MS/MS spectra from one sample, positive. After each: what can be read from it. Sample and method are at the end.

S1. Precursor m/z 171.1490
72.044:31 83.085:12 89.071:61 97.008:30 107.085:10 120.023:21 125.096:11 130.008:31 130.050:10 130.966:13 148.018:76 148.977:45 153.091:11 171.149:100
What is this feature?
Composition C9H19N2O+; not identified further. A better scan would help confirm this. Retention time: 3.0 min.

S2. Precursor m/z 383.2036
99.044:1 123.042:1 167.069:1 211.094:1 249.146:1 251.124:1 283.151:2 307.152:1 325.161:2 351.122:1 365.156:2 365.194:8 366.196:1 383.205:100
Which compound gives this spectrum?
C18H32NaO7+; most likely C18H32O7 as [M+Na]+. No structure assigned. Retention time: 3.0 min.

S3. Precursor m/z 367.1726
93.070:1[C7H9+] 99.044:2[C5H7O2+] 109.065:1[C7H9O+] 181.049:3[C9H9O4+ loss of C8H19NaO3] 211.094:2[C9H16NaO4+ loss of C8H12O3] 234.123:3 267.158:1 293.136:1[C14H22NaO5+ loss of C3H6O2] 305.078:1 309.131:1[C14H22NaO6+ loss of C3H6O] 309.166:7 349.162:7[C17H26NaO6+ loss of H2O] 349.200:5 367.172:100[C17H28NaO7+ (precursor)]
Identity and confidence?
C17H28NaO7+; most likely C17H28O7 as [M+Na]+. No structure assigned. Estimated probability 0.84. Retention time: 3.0 min.

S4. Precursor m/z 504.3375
87.044:9[C4H7O2+] 89.060:100[C4H9O2+] 103.039:18[C4H7O3+] 131.049:5[C9H7O+] 131.070:4[C6H11O3+] 133.086:80[C6H13O3+] 163.075:4 177.112:31[C8H17O4+] 181.049:8[C9H9O4+] 221.138:6[C10H21O5+] 283.175:4 459.279:36[C20H43O11+ loss of C2H7N] 460.283:5 504.338:24[C22H50NO11+ (precursor)]
Annotation?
Tentatively CCOCCOCCOCCOCCOCCOCCOCCOCCOCCOCCO (C22H46O11, [M+NH4]+). Class: Organooxygen compounds. Estimated probability 0.63. Retention time: 3.0 min.
Possible structures for C22H46O11 [M+NH4]+ (probability): CCOCCOCCOCCOCCOCCOCCOCCOCCOCCOCCO, p=0.63; OCCOCCOCCOCCOCCCCOCCOCCOCCOCCOCCO, p=0.03; other, p=0.34

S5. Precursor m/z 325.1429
107.049:17[C7H7O+] 117.070:16[C9H9+] 137.060:18[C8H9O2+ loss of C12H12O2] 175.075:26[C11H11O2+ loss of C9H10O2] 181.049:16[C9H9O4+ loss of C11H12] 188.083:13[C12H12O2+•] 189.091:18[C12H13O2+ loss of C8H8O2] 190.099:23[C12H14O2+•] 201.091:17[C13H13O2+ loss of C7H8O2] 229.084:14 241.086:57[C15H13O3+ loss of C5H8O] 269.081:24[C16H13O4+ loss of C4H8] 297.148:63[C19H21O3+ loss of CO] 307.131:100
Identity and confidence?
C20H21O4+; most likely C20H20O4 as [M+H]+. No structure assigned. Estimated probability 0.87. Retention time: 3.0 min.

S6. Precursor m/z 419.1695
167.070:42[C9H11O3+] 173.059:7[C11H9O2+] 192.039:8 205.086:13[C12H13O3+] 217.085:15[C13H13O3+] 247.096:11[C14H15O4+ loss of C8H12O4] 315.086:52[C17H15O6+ loss of C5H12O2] 316.090:7 330.109:100[C18H18O6+•] 331.113:16 343.117:8[C19H19O6+ loss of C3H8O2] 351.122:9[C21H19O5+ loss of CH8O3] 383.148:13[C22H23O6+ loss of 2 H2O] 401.158:9
Best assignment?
[M+H]+ of C22H26O8; probably syringaresinol, COc1cc(C2OCC3C(c4cc(OC)c(O)c(OC)c4)OCC23)cc(OC)c1O or a near isomer. Estimated probability 0.80. Retention time: 3.0 min.
Possible structures for C22H26O8 [M+H]+ (probability): syringaresinol, COc1cc(C2OCC3C(c4cc(OC)c(O)c(OC)c4)OCC23)cc(OC)c1O, p=0.43; other, p=0.57

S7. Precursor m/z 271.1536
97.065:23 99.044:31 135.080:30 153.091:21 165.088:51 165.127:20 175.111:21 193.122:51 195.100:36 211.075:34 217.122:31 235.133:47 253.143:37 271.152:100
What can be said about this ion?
Mass differences fit H2O to 253.143, 2 H2O to 235.133, 3 H2O to 217.122. By mass alone: 165.127 C11H17O+, 135.080 C9H11O+, 99.044 C5H7O2+, 97.065 C6H9O+. Retention time: 3.1 min.

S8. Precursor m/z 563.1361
89.059:1[C4H9O2+] 181.050:2[C9H9O4+] 203.031:1 203.052:1[C6H12NaO6+] 220.033:1 221.042:6[C9H10NaO5+] 365.084:25[C15H18NaO9+ loss of C9H10O5] 366.085:1 371.115:1 372.119:2 401.085:1 516.158:2 521.128:2[C24H25O13+ loss of H3NaO] 563.134:100[C24H28NaO14+ (precursor)]
Identity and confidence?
[M+Na]+ of C24H28O14; a weak lead is COc1cc(C(=O)OCC2OC(Oc3c(OC)cc(C(=O)O)cc3OC)C(O)C(O)C2O)cc(OC)c1O or something close to it. Class: Tannins. Estimated probability 0.52. Retention time: 3.1 min.
Possible structures for C24H28O14 [M+Na]+ (probability): COc1cc(C(=O)OCC2OC(Oc3c(OC)cc(C(=O)O)cc3OC)C(O)C(O)C2O)cc(OC)c1O, p=0.40; COc1cc(C(=O)OCC2OC(OC(=O)c3cc(OC)c(O)c(OC)c3)C(O)C(O)C2O)cc(OC)c1O, p=0.16; other, p=0.44

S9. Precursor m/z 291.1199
99.044:3[C5H7O2+ loss of C9H13NaO3] 109.065:2[C7H9O+ loss of C7H11NaO4] 111.080:2[C7H11O+ loss of C7H9NaO4] 123.044:7[C7H7O2+ loss of C7H13NaO3] 135.081:2[C9H11O+ loss of C5H9NaO4] 139.039:13[C7H7O3+ loss of C7H13NaO2] 147.044:2[C9H7O2+ loss of C5H13NaO3] 149.095:2[C10H13O+ loss of C4H7NaO4] 163.112:2[C11H15O+ loss of C3H5NaO4] 165.054:2[C9H9O3+ loss of C5H11NaO2] 165.089:3[C8H14NaO2+ loss of C6H6O3] 209.153:2 251.125:4 291.120:100[C14H20NaO5+ (precursor)]
What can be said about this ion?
C14H20NaO5+; most likely C14H20O5 as [M+Na]+. No structure assigned. Estimated probability 0.89. Retention time: 3.1 min.

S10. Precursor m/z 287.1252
55.054:25[C4H7+] 57.070:46[C4H9+] 69.033:5[C4H5O+] 83.085:16[C6H11+] 89.060:7[C4H9O2+ loss of C6H15O5P] 98.984:100[H4O4P+ loss of C10H20O3] 101.096:20[C6H13O+ loss of C4H11O6P] 113.060:68[C6H9O2+ loss of C4H15O5P] 125.000:10[C2H6O4P+ loss of C8H18O3] 141.091:12[C8H13O2+ loss of C2H11O5P] 143.010:69[C2H8O5P+ loss of C8H16O2] 187.036:60[C4H12O6P+ loss of C6H12O] 243.099:8[C8H20O6P+ loss of C2H4O] 287.125:19[C10H24O7P+ (precursor)]
Best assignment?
C10H24O7P+; most likely C10H23O7P as [M+H]+. No structure assigned. Class: Organic phosphoric acids and derivatives. Estimated probability 0.89. Retention time: 3.1 min.
Possible structures for C10H23O7P [M+H]+ (probability): CCCCOCCOP(=O)(OCCO)OCCO (in silico), p=0.16; CCCCOCCOP(=O)(O)OCCOCCO (in silico), p=0.04; other, p=0.80

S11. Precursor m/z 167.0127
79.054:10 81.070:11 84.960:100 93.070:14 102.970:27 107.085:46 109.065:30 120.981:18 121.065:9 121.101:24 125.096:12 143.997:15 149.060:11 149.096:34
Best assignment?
Probably not a sample metabolite as such: calcium adduct ion, CaC5H7N2O2+. Estimated probability 0.54. Retention time: 3.1 min.

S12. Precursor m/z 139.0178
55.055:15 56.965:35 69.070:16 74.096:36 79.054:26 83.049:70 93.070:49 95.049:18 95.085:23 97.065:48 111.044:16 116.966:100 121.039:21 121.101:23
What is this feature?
By mass alone: 55.055 C4H7+. Retention time: 3.1 min.

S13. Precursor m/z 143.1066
55.055:16[C4H7+ loss of C4H8O2] 71.049:83[C4H7O+ loss of C4H8O] 73.065:10[C4H9O+ loss of C4H6O] 83.049:13[C5H7O+ loss of C3H8O] 83.085:15[C6H11+ loss of C2H4O2] 85.065:47[C5H9O+ loss of C3H6O] 97.065:12[C6H9O+ loss of C2H6O] 97.101:28[C7H13+ loss of CH2O2] 98.060:18 107.085:44[C8H11+ loss of 2 H2O] 120.023:100 125.023:29 125.096:44 143.107:21[C8H15O2+ (precursor)]
Which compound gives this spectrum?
Composition C8H15O2+; not identified further. Possibly formed in the source. Estimated probability 1.00. Retention time: 3.2 min.

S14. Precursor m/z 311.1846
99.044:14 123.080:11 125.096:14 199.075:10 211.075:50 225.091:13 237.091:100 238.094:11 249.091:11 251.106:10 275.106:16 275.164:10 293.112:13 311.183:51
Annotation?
By mass alone: 123.080 C8H11O+, 99.044 C5H7O2+. Retention time: 3.2 min.

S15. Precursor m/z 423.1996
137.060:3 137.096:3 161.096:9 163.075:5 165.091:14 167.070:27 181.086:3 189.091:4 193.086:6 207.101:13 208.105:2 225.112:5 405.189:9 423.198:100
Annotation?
Mass differences fit H2O to 405.189. By mass alone: 137.096 C9H13O+, 137.060 C8H9O2+. Formula candidates: C20H32NaO8+ 0.33; C21H28N4NaO4+ 0.10. Retention time: 3.2 min.

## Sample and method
Source given for the study: built environment
MS platform: Q Exactive
Sample: extract: 50% ethanol; method: C18 positive ESI Q Exactive Plus; setting: research building; material: plastic surface swab; surface location: buildingMap
Study: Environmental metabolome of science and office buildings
Tags: built environment
